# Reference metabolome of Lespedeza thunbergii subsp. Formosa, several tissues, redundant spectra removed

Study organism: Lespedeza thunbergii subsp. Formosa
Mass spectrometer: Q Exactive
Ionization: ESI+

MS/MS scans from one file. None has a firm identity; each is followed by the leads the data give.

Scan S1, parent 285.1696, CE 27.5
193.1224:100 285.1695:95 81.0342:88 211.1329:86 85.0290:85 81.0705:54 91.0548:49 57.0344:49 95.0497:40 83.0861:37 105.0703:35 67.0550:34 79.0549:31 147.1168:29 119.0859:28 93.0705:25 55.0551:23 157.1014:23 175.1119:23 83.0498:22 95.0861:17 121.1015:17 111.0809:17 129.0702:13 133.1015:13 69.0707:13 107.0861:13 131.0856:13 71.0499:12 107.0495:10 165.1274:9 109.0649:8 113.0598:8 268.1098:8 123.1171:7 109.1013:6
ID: Ion C15H25O5+, likely [M+H]+ of C15H24O5; structure open. Likely class: Fatty Acyls. (p = 0.73).
Chance of each structure for C15H24O5 [M+H]+: O=C(CCCCCCCc1ccco1)OCC(O)CO (in silico) (0.11) | CCC=CCC1C(=O)CCC1CC(=O)OCC(O)CO (0.10) | something else (0.79)
Peaks: 55.0551 C4H7+ | 57.0344 C3H5O+ | 67.0550 C5H7+ | 69.0707 C5H9+ | 71.0499 C4H7O+ | 79.0549 C6H7+ | 81.0342 C5H5O+ | 81.0705 C6H9+ | 83.0498 C5H7O+ | 83.0861 C6H11+ | 85.0290 C4H5O2+ | 91.0548 C7H7+ (C8H18O5 lost) | 93.0705 C7H9+ (C8H16O5 lost) | 95.0497 C6H7O+ (C9H18O4 lost) | 95.0861 C7H11+ (C8H14O5 lost) | 105.0703 C8H9+ (C7H16O5 lost) | 107.0495 C7H7O+ (C8H18O4 lost) | 107.0861 C8H11+ (C7H14O5 lost) | 109.0649 C7H9O+ (C8H16O4 lost) | 109.1013 C8H13+ (C7H12O5 lost) | 111.0809 C7H11O+ (C8H14O4 lost) | 113.0598 C6H9O2+ (C9H16O3 lost) | 119.0859 C9H11+ (C6H14O5 lost) | 121.1015 C9H13+ (C6H12O5 lost) | 123.1171 C9H15+ (C6H10O5 lost) | 129.0702 C10H9+ (C5H16O5 lost) | 131.0856 C10H11+ (C5H14O5 lost) | 133.1015 C10H13+ (C5H12O5 lost) | 147.1168 C11H15+ (C4H10O5 lost) | 157.1014 C12H13+ (C3H12O5 lost) | 165.1274 C11H17O+ (C4H8O4 lost) | 175.1119 C12H15O+ (C3H10O4 lost) | 193.1224 C12H17O2+ (C3H8O3 lost) | 211.1329 C12H19O3+ (C3H6O2 lost) | 285.1695 C15H25O5+ precursor

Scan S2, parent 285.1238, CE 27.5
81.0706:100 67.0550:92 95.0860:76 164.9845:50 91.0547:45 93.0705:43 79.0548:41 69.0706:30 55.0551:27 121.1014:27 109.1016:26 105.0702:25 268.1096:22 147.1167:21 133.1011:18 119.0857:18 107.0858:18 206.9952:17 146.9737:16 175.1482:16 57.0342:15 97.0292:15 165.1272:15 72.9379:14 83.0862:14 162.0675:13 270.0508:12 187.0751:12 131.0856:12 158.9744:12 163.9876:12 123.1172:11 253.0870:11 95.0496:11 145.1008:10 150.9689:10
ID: Small ions: 147.1167 C11H15+, 145.1008 C11H13+, 133.1011 C10H13+, 131.0856 C10H11+, 123.1172 C9H15+, 121.1014 C9H13+, 119.0857 C9H11+, 109.1016 C8H13+, 107.0858 C8H11+, 105.0702 C8H9+, 97.0292 C5H5O2+, 95.0860 C7H11+, 95.0496 C6H7O+, 93.0705 C7H9+, 91.0547 C7H7+, 83.0862 C6H11+, 81.0706 C6H9+, 79.0548 C6H7+. Often a marker: 91.0547 (benzyl or tropylium); isomers are possible.

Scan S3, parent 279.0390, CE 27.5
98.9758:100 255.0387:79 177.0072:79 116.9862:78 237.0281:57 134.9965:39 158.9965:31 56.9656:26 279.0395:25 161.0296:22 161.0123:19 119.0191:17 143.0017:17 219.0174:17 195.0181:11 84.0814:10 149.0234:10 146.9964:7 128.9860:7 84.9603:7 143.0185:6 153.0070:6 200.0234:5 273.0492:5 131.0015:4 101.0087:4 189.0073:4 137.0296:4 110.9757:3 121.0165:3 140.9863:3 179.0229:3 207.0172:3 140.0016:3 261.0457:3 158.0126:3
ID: Reads as calcium adduct ion (CaC8H15O8+). (p = 0.84)

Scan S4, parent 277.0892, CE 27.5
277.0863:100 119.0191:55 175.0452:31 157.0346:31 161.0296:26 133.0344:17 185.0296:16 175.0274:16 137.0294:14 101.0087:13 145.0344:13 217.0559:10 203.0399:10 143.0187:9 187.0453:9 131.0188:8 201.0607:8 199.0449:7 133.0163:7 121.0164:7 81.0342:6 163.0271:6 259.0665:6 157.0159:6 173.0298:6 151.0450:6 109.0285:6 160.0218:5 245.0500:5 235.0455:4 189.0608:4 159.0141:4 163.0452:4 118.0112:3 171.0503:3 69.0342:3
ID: Small ions: 109.0285 C6H5O2+, 81.0342 C5H5O+, 69.0342 C4H5O+.

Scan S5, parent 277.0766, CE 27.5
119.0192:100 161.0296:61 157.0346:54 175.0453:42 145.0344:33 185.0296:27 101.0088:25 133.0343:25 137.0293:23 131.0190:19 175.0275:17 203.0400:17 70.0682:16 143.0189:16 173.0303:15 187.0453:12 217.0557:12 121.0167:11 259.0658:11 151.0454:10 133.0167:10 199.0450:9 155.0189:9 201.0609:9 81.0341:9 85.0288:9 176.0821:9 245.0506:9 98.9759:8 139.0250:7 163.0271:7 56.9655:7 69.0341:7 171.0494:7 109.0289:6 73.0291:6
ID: Losses from the precursor: H2O to 259.0658, C2H4O2 to 217.0557, C5H8O4 to 145.0344, C6H10O4 to 131.0190. Small ions: 81.0341 C5H5O+, 73.0291 C3H5O2+, 69.0341 C4H5O+.

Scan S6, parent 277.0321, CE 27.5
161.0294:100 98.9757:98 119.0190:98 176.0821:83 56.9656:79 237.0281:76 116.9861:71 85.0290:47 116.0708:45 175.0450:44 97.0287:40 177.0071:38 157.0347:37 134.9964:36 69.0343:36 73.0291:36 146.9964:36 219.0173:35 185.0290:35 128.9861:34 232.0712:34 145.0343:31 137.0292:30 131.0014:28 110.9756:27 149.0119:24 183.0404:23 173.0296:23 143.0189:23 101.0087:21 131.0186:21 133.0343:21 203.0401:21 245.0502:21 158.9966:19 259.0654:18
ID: Reads as calcium adduct ion (CaC5H14N2O7Na+). (p = 0.62)

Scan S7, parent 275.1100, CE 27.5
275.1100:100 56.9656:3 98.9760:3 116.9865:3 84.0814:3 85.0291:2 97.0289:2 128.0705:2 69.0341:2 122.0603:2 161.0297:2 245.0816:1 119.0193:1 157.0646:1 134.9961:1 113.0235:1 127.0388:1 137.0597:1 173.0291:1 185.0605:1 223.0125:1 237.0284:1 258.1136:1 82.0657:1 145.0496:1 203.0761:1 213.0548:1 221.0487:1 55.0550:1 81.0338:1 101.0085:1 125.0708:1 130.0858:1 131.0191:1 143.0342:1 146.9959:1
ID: Small ions: 128.0705 C6H10NO2+, 125.0708 C6H9N2O+, 122.0603 C7H8NO+, 97.0289 C5H5O2+, 85.0291 C4H5O2+, 82.0657 C5H8N+, 81.0338 C5H5O+, 69.0341 C4H5O+.

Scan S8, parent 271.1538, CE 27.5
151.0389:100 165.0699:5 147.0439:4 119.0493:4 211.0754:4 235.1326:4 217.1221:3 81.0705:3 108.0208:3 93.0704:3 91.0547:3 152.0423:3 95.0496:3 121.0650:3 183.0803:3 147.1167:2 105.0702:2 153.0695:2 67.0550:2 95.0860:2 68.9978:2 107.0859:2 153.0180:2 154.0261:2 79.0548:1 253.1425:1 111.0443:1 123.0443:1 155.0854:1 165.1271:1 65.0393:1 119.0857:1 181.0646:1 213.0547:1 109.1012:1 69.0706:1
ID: Tentative composition C14H23O5+. Some main peaks are unassigned, so the spectrum may be mixed.

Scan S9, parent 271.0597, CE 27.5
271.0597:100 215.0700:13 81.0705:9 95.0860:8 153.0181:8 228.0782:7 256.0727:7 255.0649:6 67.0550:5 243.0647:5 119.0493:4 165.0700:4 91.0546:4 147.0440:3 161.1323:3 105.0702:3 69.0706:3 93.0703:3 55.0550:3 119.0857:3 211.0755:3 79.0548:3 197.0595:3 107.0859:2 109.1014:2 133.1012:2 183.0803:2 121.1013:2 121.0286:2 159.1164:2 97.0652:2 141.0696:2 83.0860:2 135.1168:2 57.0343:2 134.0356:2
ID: Composition C15H11O5+; not identified further.

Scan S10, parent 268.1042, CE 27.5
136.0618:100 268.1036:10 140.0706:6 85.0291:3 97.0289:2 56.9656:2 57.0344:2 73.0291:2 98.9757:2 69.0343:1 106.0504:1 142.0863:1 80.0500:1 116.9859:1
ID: Likely Adenosine, Nc1ncnc2c1ncn2C1OC(CO)C(O)C1O (C10H13N5O4, [M+H]+). (p = 0.83).
Chance of each structure for C10H13N5O4 [M+H]+: Adenosine, Nc1ncnc2c1ncn2C1OC(CO)C(O)C1O (0.83) | something else (0.17)
Peaks: 136.0618 C5H6N5+ protonated adenine | 140.0706 C7H10NO2+ (C3H4N4O2 lost) | 268.1036 C10H14N5O4+ precursor

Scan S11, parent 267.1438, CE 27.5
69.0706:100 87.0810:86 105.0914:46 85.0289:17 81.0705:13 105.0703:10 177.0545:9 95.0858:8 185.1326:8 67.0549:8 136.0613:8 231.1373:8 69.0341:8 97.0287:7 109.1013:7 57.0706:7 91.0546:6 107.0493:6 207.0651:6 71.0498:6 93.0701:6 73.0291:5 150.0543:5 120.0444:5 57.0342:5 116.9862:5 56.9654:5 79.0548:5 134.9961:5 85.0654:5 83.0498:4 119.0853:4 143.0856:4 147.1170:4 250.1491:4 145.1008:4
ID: Tentative composition C11H23O7+. (p = 0.80).
Chance of each structure for C11H22O7 [M+H]+: 2-(hydroxymethyl)-6-(4-hydroxypentoxy)oxane-3,4,5-triol, CC(O)CCCOC1OC(CO)C(O)C(O)C1O (0.07) | 4-(beta-Glucopyranosyloxy)-2-pentanol, CC(O)CC(C)OC1OC(CO)C(O)C(O)C1O (0.07) | 2-(hydroxymethyl)-6-(5-hydroxypentoxy)oxane-3,4,5-triol, OCCCCCOC1OC(CO)C(O)C(O)C1O (0.05) | CCC(CCO)OC1OC(CO)C(O)C(O)C1O (0.04) | something else (0.77)
Peaks: 57.0342 C3H5O+ | 57.0706 C4H9+ | 67.0549 C5H7+ | 69.0341 C4H5O+ (C7H18O6 lost) | 69.0706 C5H9+ (C6H14O7 lost) | 71.0498 C4H7O+ (C7H16O6 lost) | 73.0291 C3H5O2+ (C8H18O5 lost) | 79.0548 C6H7+ (C5H16O7 lost) | 81.0705 C6H9+ (C5H14O7 lost) | 83.0498 C5H7O+ (C6H16O6 lost) | 85.0289 C4H5O2+ (C7H18O5 lost) | 85.0654 C5H9O+ (C6H14O6 lost) | 87.0810 C5H11O+ (C6H12O6 lost) | 91.0546 C7H7+ (C4H16O7 lost) | 93.0701 C7H9+ (C4H14O7 lost) | 95.0858 C7H11+ (C4H12O7 lost) | 97.0287 C5H5O2+ (C6H18O5 lost) | 105.0703 C8H9+ (C3H14O7 lost) | 105.0914 C5H13O2+ (C6H10O5 lost) | 107.0493 C7H7O+ (C4H16O6 lost) | 109.1013 C8H13+ (C3H10O7 lost) | 119.0853 C9H11+ (C2H12O7 lost)

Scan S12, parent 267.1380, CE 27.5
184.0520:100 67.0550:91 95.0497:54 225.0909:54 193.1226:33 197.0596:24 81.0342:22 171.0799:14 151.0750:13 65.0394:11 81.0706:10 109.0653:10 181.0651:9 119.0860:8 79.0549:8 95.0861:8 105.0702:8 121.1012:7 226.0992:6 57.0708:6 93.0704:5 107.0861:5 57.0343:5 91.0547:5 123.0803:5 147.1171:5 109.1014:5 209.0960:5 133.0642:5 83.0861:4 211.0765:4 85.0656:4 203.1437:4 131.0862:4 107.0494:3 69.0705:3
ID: Tentative composition C18H19O2+. (p = 0.86).
Peaks: 57.0343 C3H5O+ | 57.0708 C4H9+ | 65.0394 C5H5+ | 67.0550 C5H7+ | 79.0549 C6H7+ (C12H12O2 lost) | 81.0342 C5H5O+ (C13H14O lost) | 81.0706 C6H9+ (C12H10O2 lost) | 83.0861 C6H11+ (C12H8O2 lost) | 85.0656 C5H9O+ (C13H10O lost) | 91.0547 C7H7+ (C11H12O2 lost) | 93.0704 C7H9+ (C11H10O2 lost) | 95.0497 C6H7O+ (C12H12O lost) | 95.0861 C7H11+ (C11H8O2 lost) | 105.0702 C8H9+ (C10H10O2 lost) | 107.0861 C8H11+ (C10H8O2 lost) | 109.0653 C7H9O+ (C11H10O lost) | 109.1014 C8H13+ (C10H6O2 lost) | 119.0860 C9H11+ (C9H8O2 lost) | 121.1012 C9H13+ (C9H6O2 lost) | 123.0803 C8H11O+ (C10H8O lost) | 133.0642 C9H9O+ (C9H10O lost) | 147.1171 C11H15+ (C7H4O2 lost) | 151.0750 C9H11O2+ (C9H8 lost) | 171.0799 C12H11O+ (C6H8O lost) | 181.0651 C13H9O+ (C5H10O lost) | 184.0520 C12H8O2+• | 197.0596 C13H9O2+ (C5H10 lost) | 209.0960 C15H13O+ (C3H6O lost) | 211.0765 C14H11O2+ (C4H8 lost) | 225.0909 C15H13O2+ (C3H6 lost)

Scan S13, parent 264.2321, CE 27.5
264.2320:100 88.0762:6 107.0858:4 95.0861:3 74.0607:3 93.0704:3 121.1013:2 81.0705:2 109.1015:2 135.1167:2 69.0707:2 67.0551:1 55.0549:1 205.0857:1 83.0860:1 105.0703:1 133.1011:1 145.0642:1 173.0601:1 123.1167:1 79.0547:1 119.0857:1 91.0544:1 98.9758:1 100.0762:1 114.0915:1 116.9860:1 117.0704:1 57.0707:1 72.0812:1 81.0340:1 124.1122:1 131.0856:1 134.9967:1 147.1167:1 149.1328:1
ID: Ion C17H30NO+, likely [M+H]+ of C17H29NO; structure open. (p = 0.84).
Peaks: 55.0549 C4H7+ | 57.0707 C4H9+ | 67.0551 C5H7+ (C12H23NO lost) | 69.0707 C5H9+ (C12H21NO lost) | 72.0812 C4H10N+ (C13H20O lost) | 74.0607 C3H8NO+ (C14H22 lost) | 79.0547 C6H7+ (C11H23NO lost) | 81.0340 C5H5O+ (C12H25N lost) | 81.0705 C6H9+ (C11H21NO lost) | 83.0860 C6H11+ (C11H19NO lost) | 88.0762 C4H10NO+ (C13H20 lost) | 91.0544 C7H7+ (C10H23NO lost) | 93.0704 C7H9+ (C10H21NO lost) | 95.0861 C7H11+ (C10H19NO lost) | 100.0762 C5H10NO+ (C12H20 lost) | 105.0703 C8H9+ (C9H21NO lost) | 107.0858 C8H11+ (C9H19NO lost) | 109.1015 C8H13+ (C9H17NO lost) | 114.0915 C6H12NO+ (C11H18 lost) | 117.0704 C9H9+ (C8H21NO lost) | 119.0857 C9H11+ (C8H19NO lost) | 121.1013 C9H13+ (C8H17NO lost) | 123.1167 C9H15+ (C8H15NO lost) | 124.1122 C8H14N+ (C9H16O lost) | 131.0856 C10H11+ (C7H19NO lost) | 133.1011 C10H13+ (C7H17NO lost) | 135.1167 C10H15+ (C7H15NO lost) | 147.1167 C11H15+ (C6H15NO lost) | 149.1328 C11H17+ (C6H13NO lost) | 264.2320 C17H30NO+ precursor

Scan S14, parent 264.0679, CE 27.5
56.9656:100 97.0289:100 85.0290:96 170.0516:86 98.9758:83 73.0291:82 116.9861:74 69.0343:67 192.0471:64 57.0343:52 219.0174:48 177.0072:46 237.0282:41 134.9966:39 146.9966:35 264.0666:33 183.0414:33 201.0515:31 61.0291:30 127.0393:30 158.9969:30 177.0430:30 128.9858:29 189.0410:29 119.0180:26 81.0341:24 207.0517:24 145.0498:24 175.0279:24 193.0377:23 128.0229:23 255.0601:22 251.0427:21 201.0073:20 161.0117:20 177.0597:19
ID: Small ions: 127.0393 C6H7O3+, 97.0289 C5H5O2+, 85.0290 C4H5O2+, 81.0341 C5H5O+, 73.0291 C3H5O2+.

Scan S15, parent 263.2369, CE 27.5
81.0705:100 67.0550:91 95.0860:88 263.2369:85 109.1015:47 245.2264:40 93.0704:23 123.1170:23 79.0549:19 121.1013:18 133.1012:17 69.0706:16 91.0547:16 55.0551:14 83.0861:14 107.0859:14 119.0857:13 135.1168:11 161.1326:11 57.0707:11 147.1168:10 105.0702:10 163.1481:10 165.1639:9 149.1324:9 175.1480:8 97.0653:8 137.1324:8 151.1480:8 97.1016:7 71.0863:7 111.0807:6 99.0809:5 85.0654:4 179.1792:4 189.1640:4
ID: Composition C18H31O+; not identified further. Likely class: Fatty Acyls. (p = 1.00).
Peaks: 55.0551 C4H7+ | 57.0707 C4H9+ | 67.0550 C5H7+ (C13H24O lost) | 69.0706 C5H9+ (C13H22O lost) | 71.0863 C5H11+ (C13H20O lost) | 79.0549 C6H7+ (C12H24O lost) | 81.0705 C6H9+ (C12H22O lost) | 83.0861 C6H11+ (C12H20O lost) | 85.0654 C5H9O+ (C13H22 lost) | 91.0547 C7H7+ (C11H24O lost) | 93.0704 C7H9+ (C11H22O lost) | 95.0860 C7H11+ (C11H20O lost) | 97.0653 C6H9O+ (C12H22 lost) | 97.1016 C7H13+ (C11H18O lost) | 99.0809 C6H11O+ (C12H20 lost) | 105.0702 C8H9+ (C10H22O lost) | 107.0859 C8H11+ (C10H20O lost) | 109.1015 C8H13+ (C10H18O lost) | 111.0807 C7H11O+ (C11H20 lost) | 119.0857 C9H11+ (C9H20O lost) | 121.1013 C9H13+ (C9H18O lost) | 123.1170 C9H15+ (C9H16O lost) | 133.1012 C10H13+ (C8H18O lost) | 135.1168 C10H15+ (C8H16O lost) | 137.1324 C10H17+ (C8H14O lost) | 147.1168 C11H15+ (C7H16O lost) | 149.1324 C11H17+ (C7H14O lost) | 151.1480 C11H19+ (C7H12O lost) | 161.1326 C12H17+ (C6H14O lost) | 163.1481 C12H19+ (C6H12O lost) | 165.1639 C12H21+ (C6H10O lost) | 175.1480 C13H19+ (C5H12O lost) | 179.1792 C13H23+ (C5H8O lost) | 189.1640 C14H21+ (C4H10O lost) | 245.2264 C18H29+ (H2O lost) | 263.2369 C18H31O+ precursor
